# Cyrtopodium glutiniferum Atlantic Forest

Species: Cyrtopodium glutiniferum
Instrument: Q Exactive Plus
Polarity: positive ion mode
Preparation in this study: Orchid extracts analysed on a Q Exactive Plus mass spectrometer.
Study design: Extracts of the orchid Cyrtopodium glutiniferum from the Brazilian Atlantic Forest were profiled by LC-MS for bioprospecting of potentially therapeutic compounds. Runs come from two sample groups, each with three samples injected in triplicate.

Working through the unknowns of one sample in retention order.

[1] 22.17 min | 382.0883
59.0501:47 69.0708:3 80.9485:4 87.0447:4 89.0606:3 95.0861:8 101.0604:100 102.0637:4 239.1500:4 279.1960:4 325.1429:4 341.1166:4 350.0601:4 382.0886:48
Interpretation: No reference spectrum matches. No formula scored well. Fragments with one fitting formula: 101.0604 C5H9O2+, 95.0861 C7H11+.

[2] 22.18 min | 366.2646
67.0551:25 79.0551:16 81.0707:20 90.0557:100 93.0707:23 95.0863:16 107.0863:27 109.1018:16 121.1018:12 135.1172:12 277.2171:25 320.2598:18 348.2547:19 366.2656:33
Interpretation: Ion C21H36NO4+, likely [M+H]+ of C21H35NO4; structure open. Likely class: Carboxylic acids and derivatives.
Peak formulas, by exact mass: 67.0551 = C5H7+; 79.0551 = C6H7+; 81.0707 = C6H9+; 90.0557 = C3H8NO2+; 93.0707 = C7H9+; 95.0863 = C7H11+; 107.0863 = C8H11+; 109.1018 = C8H13+; 121.1018 = C9H13+; 135.1172 = C10H15+; 277.2171 = C18H29O2+ (loss of C3H7NO2); 320.2598 = C20H34NO2+ (loss of CH2O2); 348.2547 = C21H34NO3+ (loss of H2O); 366.2656 = precursor

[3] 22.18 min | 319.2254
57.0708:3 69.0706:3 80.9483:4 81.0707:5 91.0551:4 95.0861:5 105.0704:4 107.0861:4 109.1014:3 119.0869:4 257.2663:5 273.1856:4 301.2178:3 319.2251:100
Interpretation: Ion formula probably C18H32NaO3+. This scan alone may not settle the call.
Peak formulas, by exact mass: 57.0708 = C4H9+; 69.0706 = C5H9+; 81.0707 = C6H9+; 91.0551 = C7H7+; 95.0861 = C7H11+; 105.0704 = C8H9+; 107.0861 = C8H11+; 109.1014 = C8H13+; 119.0869 = C9H11+; 319.2251 = precursor

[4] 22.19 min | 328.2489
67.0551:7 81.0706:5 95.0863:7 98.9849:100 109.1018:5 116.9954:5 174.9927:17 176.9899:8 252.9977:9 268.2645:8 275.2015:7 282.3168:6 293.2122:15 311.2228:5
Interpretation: Ion C18H34NO4+, likely [M+NH4]+ of C18H30O4; structure open. Some main peaks are unassigned, so the spectrum may be mixed.

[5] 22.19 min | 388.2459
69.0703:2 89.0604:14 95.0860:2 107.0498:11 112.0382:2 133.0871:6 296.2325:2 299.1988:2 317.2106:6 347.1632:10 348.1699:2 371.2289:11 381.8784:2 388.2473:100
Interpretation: Tentatively the lipid FA 18:3;O amide of alanine (C21H35NO4, [M+Na]+). This ion alone may not settle the call.
Peak formulas, by exact mass: 69.0703 = C5H9+; 95.0860 = C7H11+; 107.0498 = C7H7O+; 112.0382 = C3H7NNaO2+; 299.1988 = C18H28NaO2+ (loss of C3H7NO2); 317.2106 = C18H30NaO3+ (loss of C3H5NO); 388.2473 = precursor

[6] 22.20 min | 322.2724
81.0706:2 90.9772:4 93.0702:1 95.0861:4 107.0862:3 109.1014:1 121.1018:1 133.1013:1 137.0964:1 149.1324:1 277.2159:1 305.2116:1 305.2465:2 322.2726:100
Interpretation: Tentatively the lipid SPB 18:1;O2 (C18H37NO2, [M+Na]+). This ion alone may not settle the call.
Peak formulas, by exact mass: 81.0706 = C6H9+; 93.0702 = C7H9+; 95.0861 = C7H11+; 107.0862 = C8H11+; 109.1014 = C8H13+; 121.1018 = C9H13+; 133.1013 = C10H13+; 137.0964 = C9H13O+; 149.1324 = C11H17+; 277.2159 = C16H30NaO2+ (loss of C2H7N); 305.2465 = C18H34NaO2+ (loss of NH3); 322.2726 = precursor

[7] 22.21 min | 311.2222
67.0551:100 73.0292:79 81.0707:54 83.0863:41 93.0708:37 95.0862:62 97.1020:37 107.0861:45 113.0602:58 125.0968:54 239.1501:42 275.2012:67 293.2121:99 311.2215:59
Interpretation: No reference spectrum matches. No formula scored well. Neutral losses: H2O to 293.2121, 2 H2O to 275.2012. Fragments with one fitting formula: 125.0968 C8H13O+, 113.0602 C6H9O2+, 107.0861 C8H11+, 97.1020 C7H13+, 95.0862 C7H11+, 93.0708 C7H9+, 83.0863 C6H11+, 81.0707 C6H9+, 73.0292 C3H5O2+.

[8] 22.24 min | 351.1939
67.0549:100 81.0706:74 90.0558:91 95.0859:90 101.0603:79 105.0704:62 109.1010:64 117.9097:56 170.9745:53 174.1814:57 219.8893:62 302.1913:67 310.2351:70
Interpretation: Ion formula probably C21H28NaO3+.
Peak formulas, by exact mass: 67.0549 = C5H7+; 81.0706 = C6H9+; 95.0859 = C7H11+; 101.0603 = C5H9O2+; 105.0704 = C8H9+; 109.1010 = C8H13+
Chance of each structure for C21H28O3 [M+Na]+: 12% 6-Ketoprogesterone, CC(=O)C1CCC2C3CC(=O)C4=CC(=O)CCC4(C)C3CCC12C; 88% something else
